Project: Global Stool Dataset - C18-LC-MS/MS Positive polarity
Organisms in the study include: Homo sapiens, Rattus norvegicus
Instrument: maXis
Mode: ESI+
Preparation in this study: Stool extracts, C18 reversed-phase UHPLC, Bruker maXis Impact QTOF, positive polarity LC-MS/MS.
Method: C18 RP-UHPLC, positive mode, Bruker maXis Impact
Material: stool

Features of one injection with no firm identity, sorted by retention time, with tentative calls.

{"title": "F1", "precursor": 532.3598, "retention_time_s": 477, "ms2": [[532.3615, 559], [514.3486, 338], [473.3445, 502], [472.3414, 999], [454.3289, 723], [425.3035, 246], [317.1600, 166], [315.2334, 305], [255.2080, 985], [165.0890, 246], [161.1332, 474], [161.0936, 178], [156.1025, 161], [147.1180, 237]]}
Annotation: Best ion formula, uncertain: C31H50NO6+. This scan alone may not settle the call.
Annotated peaks: 532.3615: C31H50NO6+ (precursor); 514.3486: C31H48NO5+ (H2O lost); 472.3414: C29H46NO4+ (C2H4O2 lost); 454.3289: C29H44NO3+ (C2H6O3 lost); 425.3035: C28H41O3+; 317.1600: C18H23NO4+•; 255.2080: C19H27+; 156.1025: C8H14NO2+

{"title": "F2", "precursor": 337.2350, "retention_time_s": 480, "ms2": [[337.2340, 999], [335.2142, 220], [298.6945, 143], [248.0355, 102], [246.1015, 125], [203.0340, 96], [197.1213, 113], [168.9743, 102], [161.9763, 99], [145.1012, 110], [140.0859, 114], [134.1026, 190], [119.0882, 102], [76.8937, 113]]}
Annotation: Best ion formula, uncertain: C20H33O4+. This scan alone may not settle the call. Much of the strong signal is not assigned to this ion.

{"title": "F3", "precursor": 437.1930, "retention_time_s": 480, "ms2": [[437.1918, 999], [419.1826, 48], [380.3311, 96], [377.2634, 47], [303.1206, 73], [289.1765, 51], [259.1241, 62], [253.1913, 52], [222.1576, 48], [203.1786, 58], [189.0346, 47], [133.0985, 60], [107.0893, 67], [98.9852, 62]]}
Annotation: Best ion formula, uncertain: C24H30NaO6+.

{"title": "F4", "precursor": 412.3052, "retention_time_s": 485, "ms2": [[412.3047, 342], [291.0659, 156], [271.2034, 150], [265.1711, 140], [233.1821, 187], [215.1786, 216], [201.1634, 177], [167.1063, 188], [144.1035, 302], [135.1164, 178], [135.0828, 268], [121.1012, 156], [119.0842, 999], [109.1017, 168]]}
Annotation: Best ion formula, uncertain: C23H42NO5+.

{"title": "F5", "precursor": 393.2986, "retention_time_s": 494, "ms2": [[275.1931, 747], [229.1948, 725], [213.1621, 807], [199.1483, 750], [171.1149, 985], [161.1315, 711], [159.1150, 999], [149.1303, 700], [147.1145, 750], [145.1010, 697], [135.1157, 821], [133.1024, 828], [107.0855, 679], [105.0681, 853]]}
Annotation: Ion formula C24H41O4+; adduct and structure open. Much of the strong signal is not assigned to this ion.

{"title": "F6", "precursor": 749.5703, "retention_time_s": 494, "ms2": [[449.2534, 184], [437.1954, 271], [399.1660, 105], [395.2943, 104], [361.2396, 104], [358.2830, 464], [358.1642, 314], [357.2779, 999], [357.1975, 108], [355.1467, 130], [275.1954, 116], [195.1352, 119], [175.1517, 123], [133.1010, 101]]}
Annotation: Best ion formula, uncertain: C48H77O6+. This scan alone may not settle the call.
Annotated peaks: 395.2943: C27H39O2+; 357.2779: C24H37O2+; 133.1010: C10H13+

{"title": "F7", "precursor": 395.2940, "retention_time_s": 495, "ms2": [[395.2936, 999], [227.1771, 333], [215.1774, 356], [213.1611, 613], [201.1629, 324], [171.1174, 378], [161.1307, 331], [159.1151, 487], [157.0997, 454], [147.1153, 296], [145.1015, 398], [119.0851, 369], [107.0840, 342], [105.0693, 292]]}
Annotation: Best ion formula, uncertain: C27H39O2+.
Annotated peaks: 395.2936: C27H39O2+ (precursor); 227.1771: C17H23+; 215.1774: C16H23+; 201.1629: C15H21+; 171.1174: C13H15+; 157.0997: C12H13+; 147.1153: C11H15+; 145.1015: C11H13+; 119.0851: C9H11+; 107.0840: C8H11+; 105.0693: C8H9+

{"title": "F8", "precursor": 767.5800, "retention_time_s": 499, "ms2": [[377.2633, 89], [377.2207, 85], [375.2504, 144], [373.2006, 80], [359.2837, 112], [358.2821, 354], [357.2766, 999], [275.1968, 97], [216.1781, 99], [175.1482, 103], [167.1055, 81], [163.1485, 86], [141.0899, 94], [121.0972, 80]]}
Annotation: Best ion formula, uncertain: C48H79O7+. Class: Steroids and steroid derivatives.
Annotated peaks: 375.2504: C23H35O4+; 373.2006: C22H29O5+; 357.2766: C24H37O2+; 175.1482: C13H19+; 167.1055: C10H15O2+; 163.1485: C12H19+; 141.0899: C8H13O2+

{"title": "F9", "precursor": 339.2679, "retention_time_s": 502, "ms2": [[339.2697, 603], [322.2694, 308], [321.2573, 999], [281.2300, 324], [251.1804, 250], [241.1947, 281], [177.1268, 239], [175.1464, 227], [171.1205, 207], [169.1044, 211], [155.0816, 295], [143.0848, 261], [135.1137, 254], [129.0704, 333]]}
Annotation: Best ion formula, uncertain: C24H35O+. Much of the strong signal is not assigned to this ion.

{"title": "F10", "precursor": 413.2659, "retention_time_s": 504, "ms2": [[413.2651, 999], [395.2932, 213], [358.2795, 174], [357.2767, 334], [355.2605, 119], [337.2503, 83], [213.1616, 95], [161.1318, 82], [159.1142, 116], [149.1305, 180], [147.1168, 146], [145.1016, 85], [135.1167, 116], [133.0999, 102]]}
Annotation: Likely 7alpha-hydroxy-3-oxo-5beta-cholan-24-oate, CC(CCC(=O)O)C1CCC2C3C(O)CC4CC(=O)CCC4(C)C3CCC12C or a close isomer (C24H38O4, [M+Na]+). Class: Steroids and steroid derivatives.
Annotated peaks: 413.2651: C24H38NaO4+ (precursor); 161.1318: C12H17+; 147.1168: C11H15+; 145.1016: C11H13+; 135.1167: C10H15+; 133.0999: C10H13+
Candidates for C24H38O4 [M+Na]+, with the chance of each: 30% Apocholic acid, CC(CCC(=O)O)C1CCC2=C3CCC4CC(O)CCC4(C)C3CC(O)C21C; 16% 7alpha-hydroxy-3-oxo-5beta-cholan-24-oate, CC(CCC(=O)O)C1CCC2C3C(O)CC4CC(=O)CCC4(C)C3CCC12C; 9% 3beta,6beta-Dihydroxychol-4-en-24-oic Acid, CC(CCC(=O)O)C1CCC2C3CC(O)C4=CC(O)CCC4(C)C3CCC12C; 45% other

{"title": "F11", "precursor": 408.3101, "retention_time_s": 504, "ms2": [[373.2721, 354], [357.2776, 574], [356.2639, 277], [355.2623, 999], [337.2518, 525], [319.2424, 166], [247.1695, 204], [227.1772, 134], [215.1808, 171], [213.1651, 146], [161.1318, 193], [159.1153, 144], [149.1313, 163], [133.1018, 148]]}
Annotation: Tentatively 7alpha-hydroxy-3-oxo-5beta-cholan-24-oate, CC(CCC(=O)O)C1CCC2C3C(O)CC4CC(=O)CCC4(C)C3CCC12C or a related isomer (C24H38O4, [M+NH4]+). Class: Steroids and steroid derivatives.
Annotated peaks: 373.2721: C24H37O3+ (H2O + NH3 lost); 355.2623: C24H35O2+ (2 H2O + NH3 lost); 337.2518: C24H33O+ (H9NO3 lost); 319.2424: C24H31+ (H11NO4 lost); 247.1695: C16H23O2+; 161.1318: C12H17+; 159.1153: C12H15+; 149.1313: C11H17+; 133.1018: C10H13+
Candidates for C24H38O4 [M+NH4]+, with the chance of each: 33% 7alpha-hydroxy-3-oxo-5beta-cholan-24-oate, CC(CCC(=O)O)C1CCC2C3C(O)CC4CC(=O)CCC4(C)C3CCC12C; 24% 12alpha-hydroxy-3-oxo-5beta-cholan-24-oate, CC(CCC(=O)O)C1CCC2C3CCC4CC(=O)CCC4(C)C3CC(O)C12C; 6% 3beta-Hydroxy-11-oxo-5beta-cholan-24-oic Acid, CC(CCC(=O)O)C1CCC2C3CCC4CC(O)CCC4(C)C3C(=O)CC12C; 5% CC(CCC(=O)O)C1CCC2C3CC(=O)C4CC(O)CCC4(C)C3CCC12C; 32% other

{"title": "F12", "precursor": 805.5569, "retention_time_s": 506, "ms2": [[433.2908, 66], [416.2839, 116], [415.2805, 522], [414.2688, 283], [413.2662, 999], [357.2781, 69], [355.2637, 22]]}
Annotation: Tentatively CC(CCC(=O)O)C1CCC2C3C(O)CC4CC(OC(=O)CCC(C)C5CCC6C7C(O)CC8CC(O)CCC8(C)C7CC(O)C56C)CCC4(C)C3CCC12C or a related isomer (C48H78O8, [M+Na]+). This ion alone may not settle the call.
Annotated peaks: 357.2781: C24H37O2+

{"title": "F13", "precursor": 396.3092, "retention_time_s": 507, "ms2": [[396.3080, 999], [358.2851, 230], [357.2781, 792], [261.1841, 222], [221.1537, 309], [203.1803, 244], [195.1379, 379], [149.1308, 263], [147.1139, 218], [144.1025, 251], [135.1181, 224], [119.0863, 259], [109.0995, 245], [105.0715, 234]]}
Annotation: Best ion formula, uncertain: C23H42NO4+. Much of the strong signal is not assigned to this ion.

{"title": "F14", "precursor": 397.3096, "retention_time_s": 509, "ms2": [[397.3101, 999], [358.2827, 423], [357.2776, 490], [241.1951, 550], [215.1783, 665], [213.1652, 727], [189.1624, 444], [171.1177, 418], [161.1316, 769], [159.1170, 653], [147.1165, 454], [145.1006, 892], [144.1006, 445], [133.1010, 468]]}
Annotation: C27H41O2+; most likely C27H44O4 as [M+H-2H2O]+. No structure assigned. Class: Steroids and steroid derivatives.
Annotated peaks: 397.3101: C27H41O2+ (precursor); 358.2827: C24H38O2+•; 357.2776: C24H37O2+ (C3H4 lost); 241.1951: C18H25+; 215.1783: C16H23+; 189.1624: C14H21+; 161.1316: C12H17+; 159.1170: C12H15+; 147.1165: C11H15+; 145.1006: C11H13+; 133.1010: C10H13+
Candidates for C27H44O4 [M+H-2H2O]+, with the chance of each: 45% C=CCOC(=O)CCC(C)C1CCC2C3CCC4CC(O)CCC4(C)C3CC(O)C12C; 7% C=CCC1C(O)C2C3CCC(C(C)CCC(=O)O)C3(C)CCC2C2(C)CCC(O)CC12; 4% Isolithocholic acid, acetate-methyl ester, COC(=O)CCC(C)C1CCC2C3CCC4CC(OC(C)=O)CCC4(C)C3CCC12C; 44% other

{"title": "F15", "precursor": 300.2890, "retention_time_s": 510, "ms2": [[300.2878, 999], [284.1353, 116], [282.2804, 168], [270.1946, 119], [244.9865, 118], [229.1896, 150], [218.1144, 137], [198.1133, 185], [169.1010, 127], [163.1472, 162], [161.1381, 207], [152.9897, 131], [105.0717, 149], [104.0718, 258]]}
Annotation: Ion formula C18H38NO2+; adduct and structure open. Much of the strong signal is not assigned to this ion.

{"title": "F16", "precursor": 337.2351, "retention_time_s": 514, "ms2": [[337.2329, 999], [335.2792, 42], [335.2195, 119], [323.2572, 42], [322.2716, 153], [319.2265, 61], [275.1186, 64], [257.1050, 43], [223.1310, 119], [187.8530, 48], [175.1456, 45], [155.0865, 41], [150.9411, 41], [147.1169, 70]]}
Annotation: Ion formula C18H34NaO4+; adduct and structure open. This ion alone may not settle the call.

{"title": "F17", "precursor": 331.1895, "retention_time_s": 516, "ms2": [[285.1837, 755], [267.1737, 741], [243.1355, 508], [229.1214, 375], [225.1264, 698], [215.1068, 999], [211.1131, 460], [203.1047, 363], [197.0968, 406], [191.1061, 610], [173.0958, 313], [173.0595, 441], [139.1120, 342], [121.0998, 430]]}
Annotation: Tentatively Carnosol, CC(C)c1cc2c(c(O)c1O)C13CCCC(C)(C)C1CC2OC3=O (C20H26O4, [M+H]+). Class: Prenol lipids.
Annotated peaks: 285.1837: C19H25O2+ (CH2O2 lost); 267.1737: C19H23O+ (CH2O2 + H2O lost); 243.1355: C16H19O2+ (C4H8O2 lost); 229.1214: C15H17O2+; 225.1264: C16H17O+; 215.1068: C14H15O2+; 203.1047: C13H15O2+; 197.0968: C14H13O+; 191.1061: C12H15O2+; 173.0958: C12H13O+; 173.0595: C11H9O2+; 139.1120: C9H15O+; 121.0998: C9H13+
Candidates for C20H26O4 [M+H]+, with the chance of each: 69% Carnosol, CC(C)c1cc2c(c(O)c1O)C13CCCC(C)(C)C1CC2OC3=O; 4% CC(C)c1cc(O)c2c(c1O)C1CC3C(C)(C)CCCC23C(=O)O1; 27% other

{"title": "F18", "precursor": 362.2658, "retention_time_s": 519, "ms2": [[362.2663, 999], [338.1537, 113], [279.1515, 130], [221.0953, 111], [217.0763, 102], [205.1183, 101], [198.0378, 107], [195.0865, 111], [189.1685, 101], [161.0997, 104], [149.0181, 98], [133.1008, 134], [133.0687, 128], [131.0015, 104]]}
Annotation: Best ion formula, uncertain: C22H36NO3+. This scan alone may not settle the call. Much of the strong signal is not assigned to this ion.

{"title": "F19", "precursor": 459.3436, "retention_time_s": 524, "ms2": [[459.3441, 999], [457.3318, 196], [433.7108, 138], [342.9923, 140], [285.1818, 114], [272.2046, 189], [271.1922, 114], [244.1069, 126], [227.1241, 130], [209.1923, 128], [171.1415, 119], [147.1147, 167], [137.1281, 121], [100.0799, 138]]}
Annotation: Best ion formula, uncertain: C29H47O4+. This scan alone may not settle the call. Much of the strong signal is not assigned to this ion.

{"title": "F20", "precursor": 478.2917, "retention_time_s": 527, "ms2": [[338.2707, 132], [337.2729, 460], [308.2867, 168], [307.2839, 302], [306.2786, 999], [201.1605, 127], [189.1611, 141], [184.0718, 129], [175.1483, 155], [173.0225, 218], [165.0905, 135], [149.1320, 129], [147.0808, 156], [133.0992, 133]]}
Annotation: Best ion formula, uncertain: C23H45NO7P+.
Annotated peaks: 337.2729: C21H37O3+; 306.2786: C20H36NO+; 184.0718: C5H15NO4P+; 175.1483: C13H19+; 165.0905: C10H13O2+; 149.1320: C11H17+; 147.0808: C10H11O+

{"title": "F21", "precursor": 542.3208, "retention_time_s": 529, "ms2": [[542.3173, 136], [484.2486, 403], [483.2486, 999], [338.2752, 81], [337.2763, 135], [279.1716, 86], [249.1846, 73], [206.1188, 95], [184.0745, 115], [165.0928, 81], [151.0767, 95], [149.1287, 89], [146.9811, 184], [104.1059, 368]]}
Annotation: Probably LPC 18:2, C26H50NO7P, as [M+Na]+. This ion alone may not settle the call.
Annotated peaks: 542.3173: C26H50NNaO7P+ (precursor); 483.2486: C23H41NaO7P+ (C3H9N lost); 337.2763: C24H35N+•; 249.1846: C16H25O2+; 184.0745: C12H10NO+; 146.9811: C2H5NaO4P+; 104.1059: C5H14NO+

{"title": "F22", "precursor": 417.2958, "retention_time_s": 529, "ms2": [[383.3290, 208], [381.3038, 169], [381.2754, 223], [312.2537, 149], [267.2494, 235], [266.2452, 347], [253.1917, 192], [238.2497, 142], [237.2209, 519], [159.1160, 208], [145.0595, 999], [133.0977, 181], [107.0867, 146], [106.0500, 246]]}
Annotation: C21H41N2O6+; most likely C21H40N2O6 as [M+H]+. No structure assigned. This scan alone may not settle the call.
Annotated peaks: 381.2754: C21H37N2O4+ (2 H2O lost); 312.2537: C18H34NO3+; 266.2452: C17H32NO+; 253.1917: C14H25N2O2+; 237.2209: C16H29O+; 159.1160: C12H15+; 145.0595: C5H9N2O3+; 133.0977: C5H13N2O2+; 106.0500: C3H8NO3+
Candidates for C21H40N2O6 [M+H]+, with the chance of each: 12% CCCCCCCCCCCCCC(O)CC(=O)NCC(=O)NC(CO)C(=O)O (in silico); 5% CC(C)CCCCCCCCCCC(O)CC(=O)NCC(=O)NC(CO)C(=O)O (in silico); 83% other

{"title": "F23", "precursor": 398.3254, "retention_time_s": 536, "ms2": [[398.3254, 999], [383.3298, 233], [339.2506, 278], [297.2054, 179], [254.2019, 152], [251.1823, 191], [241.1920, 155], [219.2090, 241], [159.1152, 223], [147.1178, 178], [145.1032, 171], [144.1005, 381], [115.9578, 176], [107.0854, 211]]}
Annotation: Best ion formula, uncertain: C23H44NO4+.

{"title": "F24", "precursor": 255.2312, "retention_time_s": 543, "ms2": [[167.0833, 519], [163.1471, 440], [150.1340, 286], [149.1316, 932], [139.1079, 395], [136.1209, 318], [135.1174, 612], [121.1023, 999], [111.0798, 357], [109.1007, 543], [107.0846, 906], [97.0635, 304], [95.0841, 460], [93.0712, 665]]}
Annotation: Ion formula C16H31O2+; adduct and structure open. This scan alone may not settle the call.

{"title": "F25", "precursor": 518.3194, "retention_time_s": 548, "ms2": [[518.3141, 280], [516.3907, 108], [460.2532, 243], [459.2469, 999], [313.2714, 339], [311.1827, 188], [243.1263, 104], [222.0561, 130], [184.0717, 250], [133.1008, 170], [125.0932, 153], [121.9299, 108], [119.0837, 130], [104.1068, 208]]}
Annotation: Tentatively the lipid LPC 16:0 (C24H50NO7P, [M+Na]+).
Annotated peaks: 518.3141: C24H50NNaO7P+ (precursor); 459.2469: C21H41NaO7P+ (C3H9N lost); 313.2714: C19H37O3+; 133.1008: C10H13+; 125.0932: C6H14NaO+; 104.1068: C5H14NO+

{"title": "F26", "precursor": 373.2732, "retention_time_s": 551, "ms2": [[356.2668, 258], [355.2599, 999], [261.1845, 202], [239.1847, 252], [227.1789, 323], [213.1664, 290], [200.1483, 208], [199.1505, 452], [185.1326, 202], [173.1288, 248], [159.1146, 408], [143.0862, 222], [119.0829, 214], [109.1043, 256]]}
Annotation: Ion formula C24H37O3+; adduct and structure open. Much of the strong signal is not assigned to this ion.

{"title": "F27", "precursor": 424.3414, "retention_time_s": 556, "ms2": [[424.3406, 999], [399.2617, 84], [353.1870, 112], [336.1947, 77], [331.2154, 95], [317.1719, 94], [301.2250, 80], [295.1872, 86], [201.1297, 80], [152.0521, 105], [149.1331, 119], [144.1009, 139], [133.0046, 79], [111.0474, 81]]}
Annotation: Best ion formula, uncertain: C25H46NO4+.

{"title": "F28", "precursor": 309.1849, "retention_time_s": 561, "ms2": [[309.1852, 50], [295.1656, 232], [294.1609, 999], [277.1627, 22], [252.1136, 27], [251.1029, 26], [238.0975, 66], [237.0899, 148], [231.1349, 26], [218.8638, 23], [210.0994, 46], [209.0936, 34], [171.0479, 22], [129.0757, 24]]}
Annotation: Best ion formula, uncertain: C21H25O2+. This scan alone may not settle the call.
Annotated peaks: 309.1852: C21H25O2+ (precursor); 294.1609: C20H22O2+•; 237.0899: C16H13O2+ (C5H12 lost)

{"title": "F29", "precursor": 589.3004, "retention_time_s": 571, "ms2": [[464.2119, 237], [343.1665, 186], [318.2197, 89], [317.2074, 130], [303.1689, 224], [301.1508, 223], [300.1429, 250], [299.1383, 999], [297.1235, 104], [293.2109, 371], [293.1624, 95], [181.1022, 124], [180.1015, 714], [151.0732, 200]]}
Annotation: Best ion formula, uncertain: C33H41N4O6+. This scan alone may not settle the call.
Annotated peaks: 318.2197: C23H28N+; 317.2074: C15H29N2O5+; 303.1689: C17H23N2O3+; 301.1508: C12H21N4O5+; 299.1383: C17H19N2O3+; 297.1235: C17H17N2O3+; 293.2109: C18H29O3+; 293.1624: C19H21N2O+; 180.1015: C10H14NO2+; 151.0732: C7H9N3O+•
Candidates for C33H40N4O6 [M+H]+, with the chance of each: 25% CCC1=C(C)C(=Cc2[nH]c(Cc3[nH]c(C=C4NC(=O)C(C)=C4CC)c(C)c3CCC(=O)O)c(CCC(=O)O)c2C)NC1=O; 3% CCC1=C(C)C(Cc2[nH]c(Cc3[nH]c(CC4=NC(=O)C(C)=C4CC)c(C)c3CCC(=O)O)c(CCC(=O)O)c2C)=NC1=O; 3% CCC1=C(C)C(=O)NC1=Cc1[nH]c(Cc2[nH]c(CC3=NC(=O)C(C)=C3CC)c(CCC(=O)O)c2C)c(C)c1CCC(=O)O; 69% other
